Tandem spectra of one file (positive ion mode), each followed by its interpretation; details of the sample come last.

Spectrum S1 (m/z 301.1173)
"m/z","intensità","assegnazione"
"55.017","22",""
"70.064","22",""
"120.955","28",""
"132.079","26",""
"140.050","68","C10H6N+ loss of C6H11NO4"
"167.060","1000","C11H7N2+ loss of C5H10O4"
"168.070","58",""
"169.076","162","C11H9N2+ loss of C5H8O4"
"182.082","21",""
"193.076","73","C13H9N2+ loss of C3H8O4"
"206.084","47",""
"207.092","62","C14H11N2+ loss of C2H6O4"
"211.087","419","C13H11N2O+ loss of C3H6O3"
"222.078","97",""
"223.083","34",""
"235.087","104","C15H11N2O+ loss of CH6O3"
"247.086","70","C16H11N2O+ loss of 3 H2O"
Annotation: Tentatively 3,4,5-trihydroxy-1-(9H-pyrido[3,4-b]indol-1-yl)pentan-1-one, O=C(CC(O)C(O)CO)c1nccc2c1[nH]c1ccccc12 (C16H16N2O4, [M+H]+). Confidence 0.51. Elutes at 2.7 min.
Structure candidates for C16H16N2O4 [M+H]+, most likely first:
  3,4,5-trihydroxy-1-(9H-pyrido[3,4-b]indol-1-yl)pentan-1-one, O=C(CC(O)C(O)CO)c1nccc2c1[nH]c1ccccc12 51%
  something else 49%

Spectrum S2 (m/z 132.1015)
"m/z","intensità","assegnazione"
"41.038","594","C3H5+ loss of C3H9NO2"
"43.054","202","C3H7+ loss of C3H7NO2"
"44.049","1000","C2H6N+ loss of C4H8O2"
"45.034","68","C2H5O+ loss of C4H9NO"
"45.978","163",""
"46.987","203",""
"51.025","29",""
"55.934","130",""
"56.049","267","C3H6N+ loss of C3H8O2"
"62.982","500",""
Annotation: Tentatively Leucine, CC(C)CC(N)C(=O)O or a related isomer (C6H13NO2, [M+H]+). Confidence 0.64. Elutes at 2.7 min.
Structure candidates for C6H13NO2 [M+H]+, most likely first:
  Leucine, CC(C)CC(N)C(=O)O 64%
  Isoleucine, CCC(C)C(N)C(=O)O 5%
  something else 31%

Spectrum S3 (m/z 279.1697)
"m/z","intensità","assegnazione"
"41.037","132",""
"44.049","171","C2H6N+"
"57.056","29",""
"67.053","35",""
"69.070","309","C5H9+"
"77.038","55","C6H5+"
"79.951","21",""
"86.096","420","C5H12N+ loss of C10H11NO3"
"91.051","47",""
"92.059","56",""
"93.070","212","C7H9+ loss of C8H14N2O3"
"103.054","431","C8H7+ loss of C7H16N2O3"
"120.081","1000","C8H10N+ loss of C7H13NO3"
"149.069","36",""
"170.093","28",""
Annotation: Tentatively 2-[[(2S)-2-amino-3-phenylpropanoyl]amino]hexanoic acid, CCCCC(NC(=O)C(N)Cc1ccccc1)C(=O)O or a related isomer (C15H22N2O3, [M+H]+). Confidence 0.52. Elutes at 2.7 min.

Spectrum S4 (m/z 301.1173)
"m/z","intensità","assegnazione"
"42.033","23",""
"44.049","24",""
"69.034","34",""
"70.064","23",""
"106.064","25",""
"130.064","25",""
"133.049","43","C5H9O4+ loss of C11H8N2"
"140.051","40",""
"167.060","1000","C11H7N2+ loss of C5H10O4"
"168.069","86",""
"169.076","317","C11H9N2+ loss of C5H8O4"
"182.059","24",""
"182.084","38",""
"193.075","105","C13H9N2+ loss of C3H8O4"
"206.085","55",""
"207.092","57","C14H11N2+ loss of C2H6O4"
"211.086","328","C13H11N2O+ loss of C3H6O3"
"219.090","68","C15H11N2+ loss of CH6O4"
"222.078","66",""
"235.087","46","C15H11N2O+ loss of CH6O3"
"239.079","37",""
"247.086","94","C16H11N2O+ loss of 3 H2O"
Annotation: Tentatively 3,4,5-trihydroxy-1-(9H-pyrido[3,4-b]indol-1-yl)pentan-1-one, O=C(CC(O)C(O)CO)c1nccc2c1[nH]c1ccccc12 (C16H16N2O4, [M+H]+). Class: Harmala alkaloids. Confidence 0.50. Elutes at 2.7 min.
Structure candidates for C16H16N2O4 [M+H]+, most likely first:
  3,4,5-trihydroxy-1-(9H-pyrido[3,4-b]indol-1-yl)pentan-1-one, O=C(CC(O)C(O)CO)c1nccc2c1[nH]c1ccccc12 50%
  something else 50%

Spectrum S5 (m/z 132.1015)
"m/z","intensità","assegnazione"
"41.038","344","C3H5+ loss of C3H9NO2"
"43.053","372","C3H7+ loss of C3H7NO2"
"44.049","1000","C2H6N+ loss of C4H8O2"
"45.033","150","C2H5O+ loss of C4H9NO"
"51.023","64","C4H3+ loss of C2H11NO2"
"53.038","54","C4H5+ loss of C2H9NO2"
"55.055","102","C4H7+ loss of C2H7NO2"
"56.049","494","C3H6N+ loss of C3H8O2"
"62.982","475",""
"75.024","95",""
Annotation: Tentatively Leucine, CC(C)CC(N)C(=O)O or a related isomer (C6H13NO2, [M+H]+). Confidence 0.63. Elutes at 2.7 min.
Structure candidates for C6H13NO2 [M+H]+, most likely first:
  Leucine, CC(C)CC(N)C(=O)O 63%
  Isoleucine, CCC(C)C(N)C(=O)O 5%
  something else 32%

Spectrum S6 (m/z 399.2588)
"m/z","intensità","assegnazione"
"68.047","37",""
"70.065","1000","C4H8N+"
"80.049","93","C5H6N+"
"82.029","35",""
"85.029","36",""
"86.097","260","C5H12N+"
"98.060","23",""
"110.071","55","C5H8N3+"
"111.056","35",""
"113.090","57",""
"120.079","52",""
"127.086","151","C6H11N2O+"
"155.079","59",""
"169.076","32",""
"189.994","43",""
"192.101","34",""
"199.100","57",""
"201.122","33",""
"217.064","23",""
"241.151","28",""
"308.095","21",""
Annotation: Ion C19H35N4O5+, likely [M+H]+ of C19H34N4O5; structure open. Confidence 0.76. Elutes at 2.7 min.

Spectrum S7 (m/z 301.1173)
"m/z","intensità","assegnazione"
"70.066","51",""
"156.100","55",""
"167.060","73","C11H7N2+ loss of C5H10O4"
"185.039","33",""
"195.054","61","C12H7N2O+ loss of C4H10O3"
"208.134","33",""
"211.087","212","C13H11N2O+ loss of C3H6O3"
"235.088","82","C15H11N2O+ loss of CH6O3"
"237.104","43",""
"239.081","260","C14H11N2O2+ loss of C2H6O2"
"240.052","25",""
"247.086","111","C16H11N2O+ loss of 3 H2O"
"265.097","30",""
"283.108","1000","C16H15N2O3+ loss of H2O"
"301.120","55","C16H17N2O4+ (precursor)"
Annotation: Tentatively 3,4,5-trihydroxy-1-(9H-pyrido[3,4-b]indol-1-yl)pentan-1-one, O=C(CC(O)C(O)CO)c1nccc2c1[nH]c1ccccc12 (C16H16N2O4, [M+H]+). Confidence 0.62. Elutes at 2.8 min.
Structure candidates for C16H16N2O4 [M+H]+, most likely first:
  3,4,5-trihydroxy-1-(9H-pyrido[3,4-b]indol-1-yl)pentan-1-one, O=C(CC(O)C(O)CO)c1nccc2c1[nH]c1ccccc12 62%
  3,4,5-trihydroxy-2-(9H-pyrido[3,4-b]indol-1-yl)pentanal, O=CC(c1nccc2c1[nH]c1ccccc12)C(O)C(O)CO 3%
  something else 35%

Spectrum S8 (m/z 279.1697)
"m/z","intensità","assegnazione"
"86.097","1000","C5H12N+ loss of C10H11NO3"
"120.082","86",""
"166.086","186","C9H12NO2+ loss of C6H11NO"
"233.163","31",""
"279.171","241","C15H23N2O3+ (precursor)"
Annotation: Tentatively H-Leu-Phe-OH, CC(C)CC(N)C(=O)NC(Cc1ccccc1)C(=O)O or a related isomer (C15H22N2O3, [M+H]+). Confidence 0.52. Elutes at 2.8 min.
Structure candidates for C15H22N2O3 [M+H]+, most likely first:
  H-Leu-Phe-OH, CC(C)CC(N)C(=O)NC(Cc1ccccc1)C(=O)O 52%
  H-Ile-Phe, CCC(C)C(N)C(=O)NC(Cc1ccccc1)C(=O)O 6%
  something else 42%

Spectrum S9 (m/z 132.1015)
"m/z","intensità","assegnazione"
"41.038","752","C3H5+ loss of C3H9NO2"
"43.054","115","C3H7+ loss of C3H7NO2"
"44.049","1000","C2H6N+ loss of C4H8O2"
"46.989","40",""
"56.049","578","C3H6N+ loss of C3H8O2"
"57.058","105",""
"62.982","766",""
"63.040","24",""
"130.064","177",""
Annotation: Tentatively Leucine, CC(C)CC(N)C(=O)O or a related isomer (C6H13NO2, [M+H]+). Class: Carboxylic acids and derivatives. Confidence 0.64. Elutes at 2.8 min.
Structure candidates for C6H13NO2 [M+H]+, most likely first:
  Leucine, CC(C)CC(N)C(=O)O 64%
  Isoleucine, CCC(C)C(N)C(=O)O 5%
  something else 31%

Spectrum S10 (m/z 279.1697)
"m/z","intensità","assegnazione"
"69.068","26",""
"86.097","1000","C5H12N+ loss of C10H11NO3"
"120.080","182","C8H10N+ loss of C7H13NO3"
"166.087","172","C9H12NO2+ loss of C6H11NO"
"279.170","182","C15H23N2O3+ (precursor)"
Annotation: Tentatively H-Leu-Phe-OH, CC(C)CC(N)C(=O)NC(Cc1ccccc1)C(=O)O or a related isomer (C15H22N2O3, [M+H]+). Confidence 0.53. Elutes at 2.8 min.
Structure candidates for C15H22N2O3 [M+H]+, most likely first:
  H-Leu-Phe-OH, CC(C)CC(N)C(=O)NC(Cc1ccccc1)C(=O)O 53%
  H-Ile-Phe, CCC(C)C(N)C(=O)NC(Cc1ccccc1)C(=O)O 6%
  something else 41%

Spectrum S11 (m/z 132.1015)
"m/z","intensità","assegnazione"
"41.038","274","C3H5+ loss of C3H9NO2"
"42.034","77","C2H4N+ loss of C4H10O2"
"43.054","283","C3H7+ loss of C3H7NO2"
"44.049","1000","C2H6N+ loss of C4H8O2"
"46.987","81",""
"55.935","39",""
"62.982","90",""
"69.069","344","C5H9+ loss of CH5NO2"
"77.039","65",""
"79.054","28",""
"86.097","638","C5H12N+ loss of CH2O2"
"90.976","188",""
Annotation: Tentatively Leucine, CC(C)CC(N)C(=O)O or a related isomer (C6H13NO2, [M+H]+). Class: Carboxylic acids and derivatives. Confidence 0.54. Elutes at 2.8 min.
Structure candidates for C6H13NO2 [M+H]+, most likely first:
  Leucine, CC(C)CC(N)C(=O)O 54%
  Isoleucine, CCC(C)C(N)C(=O)O 10%
  something else 36%

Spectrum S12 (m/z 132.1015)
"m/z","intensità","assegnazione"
"41.038","895","C3H5+ loss of C3H9NO2"
"42.034","259","C2H4N+ loss of C4H10O2"
"43.018","75","C2H3O+ loss of C4H11NO"
"43.053","102","C3H7+ loss of C3H7NO2"
"44.049","1000","C2H6N+ loss of C4H8O2"
"55.017","73","C3H3O+ loss of C3H11NO"
"55.042","163",""
"55.939","20",""
"56.047","141",""
"56.964","73",""
"57.058","102",""
"62.982","331",""
"77.039","94",""
Annotation: Tentatively Leucine, CC(C)CC(N)C(=O)O or a related isomer (C6H13NO2, [M+H]+). Class: Carboxylic acids and derivatives. Confidence 0.62. Elutes at 2.8 min.
Structure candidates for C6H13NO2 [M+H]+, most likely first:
  Leucine, CC(C)CC(N)C(=O)O 62%
  Isoleucine, CCC(C)C(N)C(=O)O 5%
  something else 33%

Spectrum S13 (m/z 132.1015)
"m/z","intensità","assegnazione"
"41.038","861","C3H5+ loss of C3H9NO2"
"43.054","717","C3H7+ loss of C3H7NO2"
"44.049","1000","C2H6N+ loss of C4H8O2"
"45.025","69",""
"45.979","164",""
"46.987","156",""
"55.935","73",""
"56.010","58",""
"56.050","276","C3H6N+ loss of C3H8O2"
"57.058","255",""
"62.930","79",""
"62.982","703",""
"81.960","157",""
"95.953","283",""
Annotation: Tentatively Leucine, CC(C)CC(N)C(=O)O or a related isomer (C6H13NO2, [M+H]+). Class: Carboxylic acids and derivatives. Confidence 0.64. Elutes at 2.8 min.
Structure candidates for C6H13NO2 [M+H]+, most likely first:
  Leucine, CC(C)CC(N)C(=O)O 64%
  Isoleucine, CCC(C)C(N)C(=O)O 5%
  something else 31%

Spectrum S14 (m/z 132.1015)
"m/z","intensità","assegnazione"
"41.038","360","C3H5+ loss of C3H9NO2"
"43.016","54",""
"43.054","131","C3H7+ loss of C3H7NO2"
"44.049","1000","C2H6N+ loss of C4H8O2"
"45.979","23",""
"46.986","149",""
"55.054","40",""
"62.982","140",""
"69.069","292","C5H9+ loss of CH5NO2"
"86.096","600","C5H12N+ loss of CH2O2"
"90.977","414",""
"117.057","87",""
Annotation: Tentatively Leucine, CC(C)CC(N)C(=O)O or a related isomer (C6H13NO2, [M+H]+). Confidence 0.54. Elutes at 2.9 min.
Structure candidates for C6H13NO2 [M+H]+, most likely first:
  Leucine, CC(C)CC(N)C(=O)O 54%
  Isoleucine, CCC(C)C(N)C(=O)O 10%
  something else 36%

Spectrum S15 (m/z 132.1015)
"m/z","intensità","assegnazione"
"41.038","629","C3H5+ loss of C3H9NO2"
"42.032","273",""
"43.054","488","C3H7+ loss of C3H7NO2"
"44.049","1000","C2H6N+ loss of C4H8O2"
"45.033","207","C2H5O+ loss of C4H9NO"
"46.986","94",""
"56.050","57","C3H6N+ loss of C3H8O2"
"56.941","126",""
"57.057","296",""
"62.982","751",""
"130.064","157",""
Annotation: Tentatively Leucine, CC(C)CC(N)C(=O)O or a related isomer (C6H13NO2, [M+H]+). Confidence 0.64. Elutes at 2.9 min.
Structure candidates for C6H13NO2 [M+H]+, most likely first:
  Leucine, CC(C)CC(N)C(=O)O 64%
  Isoleucine, CCC(C)C(N)C(=O)O 5%
  something else 31%

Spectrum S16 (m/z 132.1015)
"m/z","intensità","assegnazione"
"41.038","214","C3H5+ loss of C3H9NO2"
"42.033","44","C2H4N+ loss of C4H10O2"
"43.054","698","C3H7+ loss of C3H7NO2"
"44.049","1000","C2H6N+ loss of C4H8O2"
"46.986","222",""
"55.936","38",""
"56.941","65",""
"57.056","75",""
"58.065","129","C3H8N+ loss of C3H6O2"
"62.982","168",""
"69.069","459","C5H9+ loss of CH5NO2"
"86.096","812","C5H12N+ loss of CH2O2"
"90.977","155",""
"104.049","91",""
Annotation: Tentatively Leucine, CC(C)CC(N)C(=O)O or a related isomer (C6H13NO2, [M+H]+). Confidence 0.54. Elutes at 2.9 min.
Structure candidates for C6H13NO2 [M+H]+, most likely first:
  Leucine, CC(C)CC(N)C(=O)O 54%
  Isoleucine, CCC(C)C(N)C(=O)O 10%
  something else 36%

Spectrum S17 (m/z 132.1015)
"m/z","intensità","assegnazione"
"41.038","313","C3H5+ loss of C3H9NO2"
"42.033","60","C2H4N+ loss of C4H10O2"
"43.053","329",""
"44.049","1000","C2H6N+ loss of C4H8O2"
"45.978","131",""
"46.986","408",""
"51.022","154",""
"56.049","127","C3H6N+ loss of C3H8O2"
"62.982","341",""
"90.909","28",""
Annotation: Tentatively Leucine, CC(C)CC(N)C(=O)O or a related isomer (C6H13NO2, [M+H]+). Class: Carboxylic acids and derivatives. Confidence 0.64. Elutes at 2.9 min.
Structure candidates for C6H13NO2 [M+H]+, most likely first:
  Leucine, CC(C)CC(N)C(=O)O 64%
  Isoleucine, CCC(C)C(N)C(=O)O 5%
  something else 31%

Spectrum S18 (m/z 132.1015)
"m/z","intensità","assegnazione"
"41.038","60","C3H5+ loss of C3H9NO2"
"42.033","54","C2H4N+ loss of C4H10O2"
"43.054","516","C3H7+ loss of C3H7NO2"
"44.049","950","C2H6N+ loss of C4H8O2"
"44.992","59",""
"46.987","123",""
"53.038","35",""
"55.934","129",""
"58.065","179","C3H8N+ loss of C3H6O2"
"62.982","211",""
"69.069","256","C5H9+ loss of CH5NO2"
"86.097","1000","C5H12N+ loss of CH2O2"
"88.016","43",""
"90.978","129",""
"130.065","39",""
Annotation: Tentatively Leucine, CC(C)CC(N)C(=O)O or a related isomer (C6H13NO2, [M+H]+). Class: Carboxylic acids and derivatives. Confidence 0.54. Elutes at 2.9 min.
Structure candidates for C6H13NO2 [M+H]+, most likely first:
  Leucine, CC(C)CC(N)C(=O)O 54%
  Isoleucine, CCC(C)C(N)C(=O)O 10%
  something else 36%

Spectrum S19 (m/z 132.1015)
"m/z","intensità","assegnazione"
"42.033","37",""
"43.054","347","C3H7+ loss of C3H7NO2"
"44.049","1000","C2H6N+ loss of C4H8O2"
"46.986","128",""
"55.936","56",""
"58.065","50","C3H8N+ loss of C3H6O2"
"62.982","104",""
"69.069","285","C5H9+ loss of CH5NO2"
"73.004","40",""
"86.097","697","C5H12N+ loss of CH2O2"
"88.013","117",""
"90.977","36",""
Annotation: Tentatively Leucine, CC(C)CC(N)C(=O)O or a related isomer (C6H13NO2, [M+H]+). Confidence 0.54. Elutes at 3.0 min.
Structure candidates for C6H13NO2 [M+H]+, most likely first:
  Leucine, CC(C)CC(N)C(=O)O 54%
  Isoleucine, CCC(C)C(N)C(=O)O 10%
  something else 36%

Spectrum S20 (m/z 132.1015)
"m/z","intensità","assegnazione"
"41.038","754","C3H5+ loss of C3H9NO2"
"43.054","513","C3H7+ loss of C3H7NO2"
"44.049","1000","C2H6N+ loss of C4H8O2"
"55.053","65",""
"56.049","387","C3H6N+ loss of C3H8O2"
"56.943","61",""
"57.055","113",""
"62.982","326",""
"70.072","67",""
Annotation: Tentatively Leucine, CC(C)CC(N)C(=O)O or a related isomer (C6H13NO2, [M+H]+). Class: Carboxylic acids and derivatives. Confidence 0.64. Elutes at 3.0 min.
Structure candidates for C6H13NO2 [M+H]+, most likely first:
  Leucine, CC(C)CC(N)C(=O)O 64%
  Isoleucine, CCC(C)C(N)C(=O)O 5%
  something else 31%

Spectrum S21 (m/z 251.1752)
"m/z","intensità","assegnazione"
"80.050","293","C5H6N+ loss of C9H17NO2"
"81.058","242",""
"93.070","165","C7H9+ loss of C7H14N2O2"
"94.065","474","C6H8N+ loss of C8H15NO2"
"95.061","213","C5H7N2+ loss of C9H16O2"
"96.082","184","C6H10N+ loss of C8H13NO2"
"102.997","182",""
"106.065","299","C7H8N+ loss of C7H15NO2"
"108.068","813","C6H8N2+•"
"110.097","401","C7H12N+ loss of C7H11NO2"
"117.071","197",""
"120.082","317",""
"121.087","1000",""
"122.097","500","C8H12N+ loss of C6H11NO2"
"125.018","185",""
"134.096","295","C9H12N+ loss of C5H11NO2"
"135.093","553",""
"136.100","617","C8H12N2+•"
"137.107","578","C8H13N2+ loss of C6H10O2"
"143.073","227",""
"162.116","181","C10H14N2+•"
"177.138","425","C11H17N2+ loss of C3H6O2"
Annotation: Ion C14H23N2O2+, likely [M+H]+ of C14H22N2O2; structure open. Confidence 0.75. Elutes at 3.0 min.

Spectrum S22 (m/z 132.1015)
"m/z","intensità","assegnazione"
"41.038","136","C3H5+ loss of C3H9NO2"
"42.033","52","C2H4N+ loss of C4H10O2"
"43.054","258","C3H7+ loss of C3H7NO2"
"44.049","1000","C2H6N+ loss of C4H8O2"
"57.058","52",""
"62.982","394",""
"65.965","63",""
"69.069","406","C5H9+ loss of CH5NO2"
"86.096","740","C5H12N+ loss of CH2O2"
"90.975","112",""
Annotation: Tentatively Leucine, CC(C)CC(N)C(=O)O or a related isomer (C6H13NO2, [M+H]+). Confidence 0.54. Elutes at 3.0 min.
Structure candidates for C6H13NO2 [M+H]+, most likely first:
  Leucine, CC(C)CC(N)C(=O)O 54%
  Isoleucine, CCC(C)C(N)C(=O)O 10%
  something else 36%

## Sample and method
Organism: Penicillium atrosanguineum
Instrument: 6545 Q-TOF LC/MS
Preparation in this study: Fungal culture extracts analysed by LC-MS on an Agilent 6545 Q-TOF.
Title: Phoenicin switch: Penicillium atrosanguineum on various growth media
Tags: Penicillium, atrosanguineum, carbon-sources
